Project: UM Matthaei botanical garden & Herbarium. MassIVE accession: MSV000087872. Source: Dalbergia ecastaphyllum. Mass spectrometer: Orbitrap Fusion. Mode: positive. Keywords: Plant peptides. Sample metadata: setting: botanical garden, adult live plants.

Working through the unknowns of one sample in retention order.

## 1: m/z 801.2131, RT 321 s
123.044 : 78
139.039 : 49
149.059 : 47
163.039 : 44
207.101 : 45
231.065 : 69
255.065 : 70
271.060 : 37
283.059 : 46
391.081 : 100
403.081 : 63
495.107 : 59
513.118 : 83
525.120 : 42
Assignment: Low-mass fragments fit 139.039 C7H7O3+, 123.044 C7H7O2+.

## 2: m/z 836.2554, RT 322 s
135.044 : 44 "C8H7O2+"
139.039 : 79 "C7H7O3+"
149.060 : 62 "C9H9O2+"
163.039 : 51 "C9H7O3+"
231.065 : 100 "C13H11O4+"
245.081 : 35 "C14H13O4+"
255.065 : 53 "C15H11O4+"
271.060 : 45 "C15H11O5+"
273.076 : 56 "C15H13O5+"
361.071 : 56 "C21H13O6+"
391.079 : 33
495.106 : 29
513.117 : 57 "C29H21O9+"
667.182 : 33 "C37H31O12+ (loss of C8H11NO3)"
Assignment: Best ion formula, uncertain: C45H42NO15+. A better scan would help confirm this. Confidence 0.80.

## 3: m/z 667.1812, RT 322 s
123.044 : 7 "C7H7O2+"
231.065 : 8 "C13H11O4+"
259.060 : 11 "C14H11O5+"
283.060 : 10 "C16H11O5+"
361.070 : 100 "C21H13O6+"
373.071 : 8 "C22H13O6+"
379.081 : 44 "C21H15O7+"
391.081 : 52 "C22H15O7+"
403.080 : 15 "C23H15O7+"
405.097 : 8 "C23H17O7+"
495.107 : 18 "C29H19O8+ (loss of C8H12O4)"
497.123 : 17 "C29H21O8+ (loss of C8H10O4)"
513.118 : 27 "C29H21O9+ (loss of C8H10O3)"
515.133 : 9 "C29H23O9+ (loss of C8H8O3)"
Assignment: Likely formula C37H30O12 ([M+H]+, ion C37H31O12+). A better scan would help confirm this. Confidence 0.72.

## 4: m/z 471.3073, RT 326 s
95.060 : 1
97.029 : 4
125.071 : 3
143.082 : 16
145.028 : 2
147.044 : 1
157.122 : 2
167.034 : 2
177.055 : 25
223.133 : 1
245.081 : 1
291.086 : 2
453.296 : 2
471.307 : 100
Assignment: Low-mass fragments fit 157.122 C9H17O2+, 143.082 C6H11N2O2+, 125.071 C6H9N2O+.

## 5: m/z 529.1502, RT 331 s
123.044 : 82 "C7H7O2+"
139.039 : 20 "C7H7O3+"
147.044 : 100 "C9H7O2+"
163.039 : 19 "C9H7O3+"
255.065 : 40 "C15H11O4+"
257.081 : 16 "C15H13O4+"
271.060 : 18 "C15H11O5+"
359.092 : 25 "C22H15O5+ (loss of C8H10O4)"
365.103 : 25 "C21H17O6+ (loss of C9H8O3)"
377.102 : 90 "C22H17O6+ (loss of C8H8O3)"
389.103 : 53 "C23H17O6+ (loss of C7H8O3)"
393.098 : 72 "C22H17O7+ (loss of C8H8O2)"
401.101 : 34 "C24H17O6+ (loss of C6H8O3)"
529.147 : 15 "C30H25O9+ (precursor)"
Assignment: Likely formula C30H24O9 ([M+H]+, ion C30H25O9+). Confidence 0.85.

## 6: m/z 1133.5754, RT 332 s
85.029 : 23 "C4H5O2+"
97.029 : 29 "C5H5O2+"
115.039 : 39 "C5H7O3+"
127.039 : 9 "C6H7O3+"
129.055 : 10 "C6H9O3+"
141.018 : 16 "C6H5O4+"
147.065 : 9 "C6H11O4+"
157.050 : 37 "C7H9O4+"
163.060 : 7 "C6H11O5+"
175.060 : 100 "C7H11O5+"
421.346 : 23 "C30H45O+"
439.358 : 31 "C30H47O2+"
457.369 : 25 "C30H49O3+"
613.409 : 7
Assignment: Likely formula C55H88O24 ([M+H]+, ion C55H89O24+). Class: Prenol lipids. Confidence 0.86.

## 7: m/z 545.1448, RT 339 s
123.044 : 17 "C7H7O2+"
147.044 : 7 "C9H7O2+"
163.039 : 7 "C9H7O3+"
231.066 : 5 "C13H11O4+"
241.050 : 7 "C14H9O4+"
255.065 : 49 "C15H11O4+"
271.061 : 7 "C15H11O5+"
283.060 : 37 "C16H11O5+"
336.996 : 6
391.083 : 7
393.097 : 100 "C22H17O7+ (loss of C8H8O3)"
409.093 : 6 "C22H17O8+ (loss of C8H8O2)"
435.108 : 39 "C24H19O8+ (loss of C6H6O2)"
545.142 : 18 "C30H25O10+ (precursor)"
Assignment: Best ion formula, uncertain: C30H25O10+. Class: Flavonoids. Confidence 0.81.

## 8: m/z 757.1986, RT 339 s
131.049 : 100 "C9H7O+"
147.044 : 5 "C9H7O2+"
149.060 : 3
293.102 : 21 "C15H17O6+"
303.050 : 61 "C15H11O7+"
345.058 : 5
Assignment: Best ion formula, uncertain: C36H37O18+. Confidence 0.74.

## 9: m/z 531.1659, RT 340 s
123.044 : 14 "C7H7O2+"
147.044 : 3
149.060 : 4
231.065 : 5 "C13H11O4+"
257.080 : 5 "C15H13O4+"
259.060 : 87 "C14H11O5+"
285.076 : 100 "C16H13O5+"
395.113 : 38 "C22H19O7+ (loss of C8H8O2)"
421.127 : 5
Assignment: Likely formula C30H26O9 ([M+H]+, ion C30H27O9+). Confidence 0.82.
Ranked candidates for C30H26O9 [M+H]+: Oc1ccc(C2Oc3c(c(O)cc(O)c3C3CC(c4ccc(O)c(O)c4)Oc4cc(O)ccc43)CC2O)cc1 (in silico): 0.06; Oc1ccc2c(c1)OC(c1ccc(O)c(O)c1)CC2c1c(O)cc(O)c2c1OC(c1ccc(O)c(O)c1)CC2 (in silico): 0.04; Oc1ccc(C2Oc3c(c(O)cc(O)c3C3c4ccc(O)cc4OC(c4ccc(O)cc4)C3O)CC2O)cc1: 0.03; other: 0.87

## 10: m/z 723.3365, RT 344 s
137.060 : 100 "C8H9O2+"
151.076 : 10 "C9H11O2+"
163.075 : 36 "C10H11O2+"
203.107 : 12 "C13H15O2+"
271.096 : 8 "C16H15O4+"
289.179 : 8 "C18H25O3+"
290.184 : 7
299.128 : 7 "C18H19O4+"
363.216 : 16
364.220 : 29
425.174 : 5 "C28H25O4+"
429.169 : 9 "C27H25O5+"
457.201 : 6 "C29H29O5+"
461.197 : 11 "C28H29O6+"
Assignment: [M+H]+ of C40H50O12; a weak lead is COc1cc(CC(CO)C(CO)Cc2cc(OC)c(O)c(-c3cc(CC(CO)C(CO)Cc4ccc(O)c(OC)c4)cc(OC)c3O)c2)ccc1O or something close to it. Confidence 0.51.
Ranked candidates for C40H50O12 [M+H]+: COc1cc(CC(CO)C(CO)Cc2cc(OC)c(O)c(-c3cc(CC(CO)C(CO)Cc4ccc(O)c(OC)c4)cc(OC)c3O)c2)ccc1O: 0.31; COc1cc(CC(CO)C(COOCC(Cc2ccc(O)c(OC)c2)C(CO)Cc2ccc(O)c(OC)c2)Cc2ccc(O)c(OC)c2)ccc1O: 0.07; other: 0.62

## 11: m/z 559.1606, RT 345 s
123.044 : 13 "C7H7O2+"
151.039 : 5 "C8H7O3+"
193.049 : 4 "C10H9O4+"
231.065 : 4 "C13H11O4+"
253.050 : 8 "C15H9O4+"
255.065 : 3
271.060 : 55 "C15H11O5+"
283.060 : 100 "C16H11O5+"
295.060 : 18 "C17H11O5+"
313.070 : 9
405.097 : 14 "C23H17O7+ (loss of C8H10O3)"
407.113 : 13 "C23H19O7+ (loss of C8H8O3)"
Assignment: Likely formula C31H26O10 ([M+H]+, ion C31H27O10+). Confidence 0.83.

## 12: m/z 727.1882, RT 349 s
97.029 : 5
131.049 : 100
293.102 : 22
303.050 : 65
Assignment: Tentative formulas, best first: C35H35O17+, score 0.49. Low-mass fragments fit 97.029 C5H5O2+.

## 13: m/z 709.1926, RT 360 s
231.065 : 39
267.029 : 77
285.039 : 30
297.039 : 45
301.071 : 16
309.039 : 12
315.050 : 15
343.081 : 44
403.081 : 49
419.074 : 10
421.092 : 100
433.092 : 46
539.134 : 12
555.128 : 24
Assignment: Tentative formulas, best first: C40H29N4O9+, score 0.13.

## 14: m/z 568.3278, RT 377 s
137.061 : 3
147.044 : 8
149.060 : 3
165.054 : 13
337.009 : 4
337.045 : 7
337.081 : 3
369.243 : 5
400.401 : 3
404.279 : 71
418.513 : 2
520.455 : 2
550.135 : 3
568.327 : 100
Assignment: Tentative formulas, best first: C33H46NO7+, score 0.22.

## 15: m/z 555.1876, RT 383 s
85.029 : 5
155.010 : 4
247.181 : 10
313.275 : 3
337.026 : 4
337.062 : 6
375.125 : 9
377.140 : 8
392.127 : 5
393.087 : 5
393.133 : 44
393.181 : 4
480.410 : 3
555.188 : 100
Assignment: Precursor loses C6H12O6 to 375.125. Low-mass fragments fit 85.029 C4H5O2+.

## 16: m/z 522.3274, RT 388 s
87.045 : 17 "C4H7O2+"
89.060 : 97 "C4H9O2+"
104.107 : 7
131.070 : 10 "C6H11O3+"
133.086 : 84 "C6H13O3+"
135.080 : 100 "C9H11O+"
161.096 : 15 "C11H13O+"
177.112 : 27 "C8H17O4+"
179.106 : 60 "C11H15O2+"
184.073 : 11 "C9H12O4+•"
223.133 : 21 "C13H19O3+"
337.044 : 9
337.081 : 10
505.301 : 15 "C25H45O10+ (loss of NH3)"
Assignment: Likely formula C25H44O10 ([M+NH4]+, ion C25H48NO10+). Confidence 0.84.
Ranked candidates for C25H44O10 [M+NH4]+: Cc1ccc(OCCOCCOCCOCCOCCOCCOCCOCCOCCO)cc1: 0.39; OCCOCCOCCOCCOCCOCCOCCOCCOCCOCc1ccccc1: 0.06; other: 0.55

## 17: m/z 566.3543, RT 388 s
87.045 : 18 "C4H7O2+"
89.060 : 91 "C4H9O2+"
107.086 : 10 "C8H11+"
131.071 : 8 "C6H11O3+"
133.086 : 76 "C6H13O3+"
135.081 : 100 "C9H11O+"
161.096 : 13 "C11H13O+"
175.098 : 6
177.113 : 22 "C8H17O4+"
179.107 : 77 "C11H15O2+"
223.132 : 23 "C13H19O3+"
337.040 : 9
337.076 : 9
549.325 : 8
Assignment: Likely formula C27H48O11 ([M+NH4]+, ion C27H52NO11+). A better scan would help confirm this. Confidence 0.85.

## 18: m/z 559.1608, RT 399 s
123.044 : 21 "C7H7O2+"
151.039 : 5 "C8H7O3+"
193.049 : 5 "C10H9O4+"
231.065 : 4 "C13H11O4+"
253.050 : 9 "C15H9O4+"
271.060 : 54 "C15H11O5+"
283.060 : 100 "C16H11O5+"
295.060 : 18 "C17H11O5+"
297.075 : 7 "C17H13O5+"
313.071 : 12 "C17H13O6+"
405.096 : 20 "C23H17O7+ (loss of C8H10O3)"
407.115 : 13
423.108 : 4
449.124 : 10 "C25H21O8+ (loss of C6H6O2)"
Assignment: Likely formula C31H26O10 ([M+H]+, ion C31H27O10+). Confidence 0.84.

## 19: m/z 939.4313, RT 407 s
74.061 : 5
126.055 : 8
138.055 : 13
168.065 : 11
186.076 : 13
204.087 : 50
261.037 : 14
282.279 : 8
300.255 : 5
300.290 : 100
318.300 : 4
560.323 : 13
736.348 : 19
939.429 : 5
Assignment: Low-mass fragments fit 168.065 C8H10NO3+, 138.055 C7H8NO2+, 126.055 C6H8NO2+.

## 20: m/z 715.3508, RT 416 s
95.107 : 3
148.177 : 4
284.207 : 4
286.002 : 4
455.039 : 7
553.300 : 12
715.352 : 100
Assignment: Best ion formula, uncertain: C43H47N4O6+. A better scan would help confirm this.

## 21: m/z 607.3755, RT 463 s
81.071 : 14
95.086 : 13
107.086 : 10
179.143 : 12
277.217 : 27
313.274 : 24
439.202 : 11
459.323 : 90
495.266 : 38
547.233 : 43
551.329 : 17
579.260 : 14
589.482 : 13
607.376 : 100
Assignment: Low-mass fragments fit 107.086 C8H11+, 95.086 C7H11+.
